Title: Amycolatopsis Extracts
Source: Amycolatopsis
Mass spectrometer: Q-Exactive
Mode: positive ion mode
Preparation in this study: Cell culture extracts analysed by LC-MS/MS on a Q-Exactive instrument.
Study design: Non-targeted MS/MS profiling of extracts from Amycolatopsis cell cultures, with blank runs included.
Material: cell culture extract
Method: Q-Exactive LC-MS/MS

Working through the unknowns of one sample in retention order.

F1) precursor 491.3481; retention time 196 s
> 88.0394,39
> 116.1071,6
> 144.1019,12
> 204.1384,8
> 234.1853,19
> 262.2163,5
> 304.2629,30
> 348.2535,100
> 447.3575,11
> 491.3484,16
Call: Tentative composition C28H47N2O5+.
Peak assignments: m/z 88.0394 C3H6NO2+; m/z 116.1071 C6H14NO+; m/z 144.1019 C7H14NO2+; m/z 204.1384 C13H18NO+; m/z 234.1853 C15H24NO+; m/z 262.2163 C17H28NO+; m/z 304.2629 C20H34NO+; m/z 348.2535 C21H34NO3+; m/z 447.3575 C27H47N2O3+; m/z 491.3484 C28H47N2O5+ precursor

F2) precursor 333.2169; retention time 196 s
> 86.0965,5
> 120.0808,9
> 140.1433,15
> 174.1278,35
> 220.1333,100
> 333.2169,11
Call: Ranked ion formulas (unconfirmed): C19H29N2O3+, score 0.89. The first would be C19H28N2O3 as [M+H]+. Assuming C19H29N2O3+: peaks explained: 220.1333 C13H18NO2+, 174.1278 C12H16N+, 140.1433 C9H18N+, 120.0808 C8H10N+, 86.0965 C5H12N+. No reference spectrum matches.

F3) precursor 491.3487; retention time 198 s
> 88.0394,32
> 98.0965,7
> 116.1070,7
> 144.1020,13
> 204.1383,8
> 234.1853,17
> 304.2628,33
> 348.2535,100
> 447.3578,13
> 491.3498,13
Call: Tentative composition C28H47N2O5+.
Peak assignments: m/z 88.0394 C3H6NO2+; m/z 98.0965 C6H12N+; m/z 116.1070 C6H14NO+; m/z 144.1020 C7H14NO2+; m/z 204.1383 C13H18NO+; m/z 234.1853 C15H24NO+; m/z 304.2628 C20H34NO+; m/z 348.2535 C21H34NO3+; m/z 447.3578 C27H47N2O3+; m/z 491.3498 C28H47N2O5+ precursor

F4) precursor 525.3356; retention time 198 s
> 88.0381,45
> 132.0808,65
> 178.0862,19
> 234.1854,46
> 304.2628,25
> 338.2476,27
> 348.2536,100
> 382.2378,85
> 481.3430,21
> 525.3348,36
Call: Tentative composition C31H45N2O5+.
Peak assignments: m/z 132.0808 C9H10N+; m/z 178.0862 C10H12NO2+; m/z 234.1854 C15H24NO+; m/z 304.2628 C20H34NO+; m/z 338.2476 C23H32NO+; m/z 348.2536 C21H34NO3+; m/z 382.2378 C24H32NO3+; m/z 481.3430 C30H45N2O3+; m/z 525.3348 C31H45N2O5+ precursor

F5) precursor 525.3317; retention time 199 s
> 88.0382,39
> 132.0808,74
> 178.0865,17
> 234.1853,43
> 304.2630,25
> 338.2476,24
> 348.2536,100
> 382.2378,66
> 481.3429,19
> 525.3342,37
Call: Tentative composition C31H45N2O5+.
Peak assignments: m/z 132.0808 C9H10N+; m/z 178.0865 C10H12NO2+; m/z 234.1853 C15H24NO+; m/z 304.2630 C20H34NO+; m/z 338.2476 C23H32NO+; m/z 348.2536 C21H34NO3+; m/z 382.2378 C24H32NO3+; m/z 481.3429 C30H45N2O3+; m/z 525.3342 C31H45N2O5+ precursor

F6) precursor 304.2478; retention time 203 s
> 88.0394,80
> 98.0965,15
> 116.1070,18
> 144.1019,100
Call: Tentative composition C16H34NO4+. Class: Carboxylic acids and derivatives.
Peak assignments: m/z 88.0394 C3H6NO2+; m/z 98.0965 C6H12N+; m/z 116.1070 C6H14NO+; m/z 144.1019 C7H14NO2+

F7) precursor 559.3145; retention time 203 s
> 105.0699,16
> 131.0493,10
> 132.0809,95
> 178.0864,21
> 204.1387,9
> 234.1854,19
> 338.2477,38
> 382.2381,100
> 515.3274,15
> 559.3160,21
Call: Tentative composition C34H43N2O5+.
Peak assignments: m/z 105.0699 C8H9+; m/z 131.0493 C9H7O+; m/z 132.0809 C9H10N+; m/z 178.0864 C10H12NO2+; m/z 204.1387 C13H18NO+; m/z 234.1854 C15H24NO+; m/z 338.2477 C23H32NO+; m/z 382.2381 C24H32NO3+; m/z 515.3274 C33H43N2O3+; m/z 559.3160 C34H43N2O5+ precursor

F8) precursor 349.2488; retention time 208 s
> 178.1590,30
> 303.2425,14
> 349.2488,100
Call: [M+H]+ of C20H32N2O3; a weak lead is CCC(C)C(NCC(=O)Nc1c(C(C)C)cccc1C(C)C)C(=O)O or something close to it. Class: Carboxylic acids and derivatives.
Ranked candidates for C20H32N2O3 [M+H]+: CCC(C)C(NCC(=O)Nc1c(C(C)C)cccc1C(C)C)C(=O)O 37%; CC(C)CC(NCC(=O)Nc1c(C(C)C)cccc1C(C)C)C(=O)O (in silico) 4%; none of these 59%
Peak assignments: m/z 178.1590 C12H20N+; m/z 303.2425 C19H31N2O+; m/z 349.2488 C20H33N2O3+ precursor

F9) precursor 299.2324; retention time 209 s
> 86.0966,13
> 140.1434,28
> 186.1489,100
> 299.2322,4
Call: Ranked ion formulas (unconfirmed): C16H31N2O3+, score 0.70. The first would be C16H30N2O3 as [M+H]+. Assuming C16H31N2O3+: assigned ions: 186.1489 C10H20NO2+, 140.1434 C9H18N+, 86.0966 C5H12N+. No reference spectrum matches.

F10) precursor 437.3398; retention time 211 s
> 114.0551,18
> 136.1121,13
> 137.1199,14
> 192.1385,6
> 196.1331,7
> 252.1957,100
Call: Low-mass fragments fit 136.1121 C9H14N+, 114.0551 C5H8NO2+. Ranked ion formulas (unconfirmed): C25H45N2O4+, score 0.19. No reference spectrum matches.

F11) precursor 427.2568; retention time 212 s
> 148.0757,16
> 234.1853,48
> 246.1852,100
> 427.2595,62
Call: Ion C25H35N2O4+, likely [M+H]+ of C25H34N2O4; structure open. Class: Carboxylic acids and derivatives.
Peak assignments: m/z 148.0757 C9H10NO+; m/z 234.1853 C15H24NO+; m/z 246.1852 C16H24NO+; m/z 427.2595 C25H35N2O4+ precursor

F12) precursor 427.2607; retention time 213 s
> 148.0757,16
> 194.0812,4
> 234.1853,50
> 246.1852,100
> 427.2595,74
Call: Ion C25H35N2O4+, likely [M+H]+ of C25H34N2O4; structure open.
Peak assignments: m/z 148.0757 C9H10NO+; m/z 194.0812 C10H12NO3+; m/z 234.1853 C15H24NO+; m/z 246.1852 C16H24NO+; m/z 427.2595 C25H35N2O4+ precursor

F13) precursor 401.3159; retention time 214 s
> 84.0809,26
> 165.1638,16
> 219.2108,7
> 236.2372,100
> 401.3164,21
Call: Tentative composition C25H41N2O2+.
Peak assignments: m/z 84.0809 C5H10N+; m/z 165.1638 C12H21+; m/z 219.2108 C16H27+; m/z 236.2372 C16H30N+; m/z 401.3164 C25H41N2O2+ precursor

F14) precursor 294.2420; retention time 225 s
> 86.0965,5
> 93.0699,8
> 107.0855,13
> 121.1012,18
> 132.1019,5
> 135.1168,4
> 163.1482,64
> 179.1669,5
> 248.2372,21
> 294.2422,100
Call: Ion C18H32NO2+, likely [M+H]+ of C18H31NO2; structure open. Class: Carboxylic acids and derivatives.
Peak assignments: m/z 86.0965 C5H12N+; m/z 93.0699 C7H9+; m/z 107.0855 C8H11+; m/z 121.1012 C9H13+; m/z 132.1019 C6H14NO2+; m/z 135.1168 C10H15+; m/z 163.1482 C12H19+; m/z 248.2372 C17H30N+; m/z 294.2422 C18H32NO2+ precursor

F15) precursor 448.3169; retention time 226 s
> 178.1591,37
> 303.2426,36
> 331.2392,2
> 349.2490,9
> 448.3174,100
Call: Tentative composition C25H42N3O4+.
Peak assignments: m/z 178.1591 C12H20N+; m/z 303.2426 C19H31N2O+; m/z 331.2392 C20H31N2O2+; m/z 349.2490 C20H33N2O3+; m/z 448.3174 C25H42N3O4+ precursor

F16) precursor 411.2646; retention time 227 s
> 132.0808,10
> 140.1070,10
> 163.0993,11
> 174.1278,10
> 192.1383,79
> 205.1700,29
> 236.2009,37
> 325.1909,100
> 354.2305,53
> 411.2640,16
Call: Ion C25H35N2O3+, likely [M+H]+ of C25H34N2O3; structure open.
Peak assignments: m/z 132.0808 C9H10N+; m/z 140.1070 C8H14NO+; m/z 163.0993 C10H13NO+•; m/z 174.1278 C12H16N+; m/z 192.1383 C12H18NO+; m/z 205.1700 C13H21N2+; m/z 236.2009 C15H26NO+; m/z 325.1909 C20H25N2O2+; m/z 354.2305 C22H30N2O2+•; m/z 411.2640 C25H35N2O3+ precursor

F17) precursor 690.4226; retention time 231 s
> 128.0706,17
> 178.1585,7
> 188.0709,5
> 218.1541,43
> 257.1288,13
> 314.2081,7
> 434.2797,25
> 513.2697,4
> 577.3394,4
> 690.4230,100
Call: Tentative composition C39H56N5O6+.
Peak assignments: m/z 128.0706 C6H10NO2+; m/z 178.1585 C12H20N+; m/z 188.0709 C11H10NO2+; m/z 218.1541 C14H20NO+; m/z 257.1288 C15H17N2O2+; m/z 314.2081 C15H28N3O4+; m/z 434.2797 C27H36N3O2+; m/z 513.2697 C27H37N4O6+; m/z 690.4230 C39H56N5O6+ precursor

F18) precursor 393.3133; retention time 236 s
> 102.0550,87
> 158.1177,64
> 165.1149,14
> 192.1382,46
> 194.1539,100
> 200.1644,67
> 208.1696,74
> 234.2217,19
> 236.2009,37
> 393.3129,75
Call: Low-mass fragments fit 102.0550 C4H8NO2+. Ranked ion formulas (unconfirmed): C23H41N2O3+, score 0.49. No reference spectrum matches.

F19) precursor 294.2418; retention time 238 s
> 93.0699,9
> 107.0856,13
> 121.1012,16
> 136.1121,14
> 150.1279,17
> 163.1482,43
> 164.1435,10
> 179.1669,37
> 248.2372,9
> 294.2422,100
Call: Ion C18H32NO2+, likely [M+H]+ of C18H31NO2; structure open.
Peak assignments: m/z 93.0699 C7H9+; m/z 107.0856 C8H11+; m/z 121.1012 C9H13+; m/z 136.1121 C9H14N+; m/z 150.1279 C10H16N+; m/z 163.1482 C12H19+; m/z 164.1435 C11H18N+; m/z 248.2372 C17H30N+; m/z 294.2422 C18H32NO2+ precursor

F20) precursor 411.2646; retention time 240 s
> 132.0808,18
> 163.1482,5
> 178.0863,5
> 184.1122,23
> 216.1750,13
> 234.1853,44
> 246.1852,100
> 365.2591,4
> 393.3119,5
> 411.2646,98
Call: Ranked ion formulas (unconfirmed): C25H35N2O3+, score 0.86. The first would be C25H34N2O3 as [M+H]+. Assuming C25H35N2O3+: peaks explained: 365.2591 C24H33N2O+, 246.1852 C16H24NO+, 234.1853 C15H24NO+, 216.1750 C15H22N+, 184.1122 C13H14N+, 178.0863 C10H12NO2+, 163.1482 C12H19+, 132.0808 C9H10N+. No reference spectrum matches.

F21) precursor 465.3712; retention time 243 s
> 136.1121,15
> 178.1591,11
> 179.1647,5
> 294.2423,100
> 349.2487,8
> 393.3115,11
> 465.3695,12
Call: Tentative composition C27H49N2O4+. This scan alone may not settle the call.
Peak assignments: m/z 136.1121 C9H14N+; m/z 178.1591 C12H20N+; m/z 294.2423 C18H32NO2+; m/z 349.2487 C20H33N2O3+; m/z 393.3115 C23H41N2O3+; m/z 465.3695 C27H49N2O4+ precursor

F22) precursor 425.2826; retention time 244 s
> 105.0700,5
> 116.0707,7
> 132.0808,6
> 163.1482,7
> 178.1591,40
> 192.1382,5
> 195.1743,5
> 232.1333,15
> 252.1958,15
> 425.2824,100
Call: Ranked ion formulas (unconfirmed): C23H41N2O3S+, score 0.71. The first would be C23H40N2O3S as [M+H]+. Assuming C23H41N2O3S+: main product ions: 252.1958 C15H26NO2+, 232.1333 C14H18NO2+, 195.1743 C13H23O+, 192.1382 C12H18NO+, 178.1591 C12H20N+, 163.1482 C12H19+, 132.0808 C9H10N+, 116.0707 C5H10NO2+, 105.0700 C8H9+. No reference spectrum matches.

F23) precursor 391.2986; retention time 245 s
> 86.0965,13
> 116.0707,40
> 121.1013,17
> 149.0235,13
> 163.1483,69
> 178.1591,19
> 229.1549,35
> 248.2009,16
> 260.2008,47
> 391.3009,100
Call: Low-mass fragments fit 163.1483 C12H19+, 121.1013 C9H13+, 116.0707 C5H10NO2+, 86.0965 C5H12N+. Often a marker: 86.0965 (leucine or isoleucine immonium); isomers are possible. Formula: undetermined. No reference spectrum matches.

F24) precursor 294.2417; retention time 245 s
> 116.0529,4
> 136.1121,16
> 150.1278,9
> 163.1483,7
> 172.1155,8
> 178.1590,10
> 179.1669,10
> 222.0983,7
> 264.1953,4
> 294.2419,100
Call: Ion C18H32NO2+, likely [M+H]+ of C18H31NO2; structure open. Class: Carboxylic acids and derivatives.
Peak assignments: m/z 136.1121 C9H14N+; m/z 150.1278 C10H16N+; m/z 163.1483 C12H19+; m/z 178.1590 C12H20N+; m/z 264.1953 C16H26NO2+; m/z 294.2419 C18H32NO2+ precursor

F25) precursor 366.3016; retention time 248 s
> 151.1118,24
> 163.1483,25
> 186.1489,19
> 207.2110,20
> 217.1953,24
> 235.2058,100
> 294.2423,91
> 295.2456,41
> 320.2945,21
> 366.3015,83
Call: A weak lead: FA 16:2 amide of leucine, C22H39NO3, [M+H]+.
Peak assignments: m/z 151.1118 C10H15O+; m/z 163.1483 C12H19+; m/z 186.1489 C10H20NO2+; m/z 207.2110 C15H27+; m/z 217.1953 C16H25+; m/z 235.2058 C16H27O+; m/z 294.2423 C18H32NO2+; m/z 320.2945 C21H38NO+; m/z 366.3015 C22H40NO3+ precursor

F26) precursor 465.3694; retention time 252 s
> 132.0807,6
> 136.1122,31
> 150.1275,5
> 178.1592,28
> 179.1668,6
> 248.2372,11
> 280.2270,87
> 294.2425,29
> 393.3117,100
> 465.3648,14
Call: Tentative composition C27H49N2O4+.
Ranked candidates for C27H48N2O4 [M+H]+: CN1C(C)(C)CC(C(=O)OCC2CCC(COC(=O)C3CC(C)(C)NC3(C)C)CC2)C1(C)C 14%; none of these 86%
Peak assignments: m/z 132.0807 C9H10N+; m/z 136.1122 C9H14N+; m/z 150.1275 C10H16N+; m/z 178.1592 C12H20N+; m/z 248.2372 C17H30N+; m/z 280.2270 C17H30NO2+; m/z 294.2425 C18H32NO2+; m/z 393.3117 C23H41N2O3+; m/z 465.3648 C27H49N2O4+ precursor

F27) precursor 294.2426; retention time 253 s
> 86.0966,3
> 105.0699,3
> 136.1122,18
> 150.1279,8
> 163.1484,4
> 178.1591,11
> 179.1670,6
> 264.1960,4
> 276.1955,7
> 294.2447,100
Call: Ion C18H32NO2+, likely [M+H]+ of C18H31NO2; structure open.
Peak assignments: m/z 86.0966 C5H12N+; m/z 105.0699 C8H9+; m/z 136.1122 C9H14N+; m/z 150.1279 C10H16N+; m/z 163.1484 C12H19+; m/z 178.1591 C12H20N+; m/z 264.1960 C16H26NO2+; m/z 294.2447 C18H32NO2+ precursor

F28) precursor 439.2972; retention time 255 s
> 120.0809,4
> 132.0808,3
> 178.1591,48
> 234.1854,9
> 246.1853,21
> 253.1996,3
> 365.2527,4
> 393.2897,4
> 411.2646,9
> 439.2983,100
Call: Tentative composition C27H39N2O3+.
Peak assignments: m/z 120.0809 C8H10N+; m/z 132.0808 C9H10N+; m/z 178.1591 C12H20N+; m/z 234.1854 C15H24NO+; m/z 246.1853 C16H24NO+; m/z 393.2897 C26H37N2O+; m/z 411.2646 C25H35N2O3+; m/z 439.2983 C27H39N2O3+ precursor

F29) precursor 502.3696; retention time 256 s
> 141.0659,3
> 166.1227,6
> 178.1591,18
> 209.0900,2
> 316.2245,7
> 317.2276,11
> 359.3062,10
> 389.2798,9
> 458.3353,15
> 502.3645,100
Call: Low-mass fragments fit 141.0659 C6H9N2O2+. Formula: undetermined. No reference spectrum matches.

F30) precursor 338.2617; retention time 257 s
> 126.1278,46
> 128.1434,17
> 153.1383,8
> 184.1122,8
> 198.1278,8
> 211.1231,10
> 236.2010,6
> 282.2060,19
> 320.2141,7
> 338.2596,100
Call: Low-mass fragments fit 153.1383 C9H17N2+, 128.1434 C8H18N+, 126.1278 C8H16N+. Formula: undetermined. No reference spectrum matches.

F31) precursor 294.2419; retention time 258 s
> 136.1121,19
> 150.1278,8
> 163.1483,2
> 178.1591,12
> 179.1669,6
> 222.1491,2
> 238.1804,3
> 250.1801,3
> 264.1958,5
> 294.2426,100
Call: Ion C18H32NO2+, likely [M+H]+ of C18H31NO2; structure open. Class: Carboxylic acids and derivatives.
Peak assignments: m/z 136.1121 C9H14N+; m/z 150.1278 C10H16N+; m/z 163.1483 C12H19+; m/z 178.1591 C12H20N+; m/z 222.1491 C13H20NO2+; m/z 238.1804 C14H24NO2+; m/z 250.1801 C15H24NO2+; m/z 264.1958 C16H26NO2+; m/z 294.2426 C18H32NO2+ precursor

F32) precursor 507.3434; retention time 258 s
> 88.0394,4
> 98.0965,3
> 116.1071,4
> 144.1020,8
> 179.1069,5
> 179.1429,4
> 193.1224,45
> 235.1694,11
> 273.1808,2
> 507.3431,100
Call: Tentative composition C28H47N2O6+.
Peak assignments: m/z 88.0394 C3H6NO2+; m/z 98.0965 C6H12N+; m/z 116.1071 C6H14NO+; m/z 144.1020 C7H14NO2+; m/z 179.1069 C11H15O2+; m/z 179.1429 C12H19O+; m/z 193.1224 C12H17O2+; m/z 235.1694 C15H23O2+; m/z 273.1808 C13H25N2O4+; m/z 507.3431 C28H47N2O6+ precursor

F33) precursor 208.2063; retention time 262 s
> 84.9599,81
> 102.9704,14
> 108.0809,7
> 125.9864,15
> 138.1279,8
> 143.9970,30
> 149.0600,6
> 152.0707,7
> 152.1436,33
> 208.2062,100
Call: Ion formula C14H26N+; adduct and structure open. Possibly formed in the source.

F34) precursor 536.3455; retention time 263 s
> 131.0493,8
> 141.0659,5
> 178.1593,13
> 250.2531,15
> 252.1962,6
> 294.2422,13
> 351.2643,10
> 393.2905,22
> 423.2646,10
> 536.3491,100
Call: Low-mass fragments fit 141.0659 C6H9N2O2+. Formula: undetermined. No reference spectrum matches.
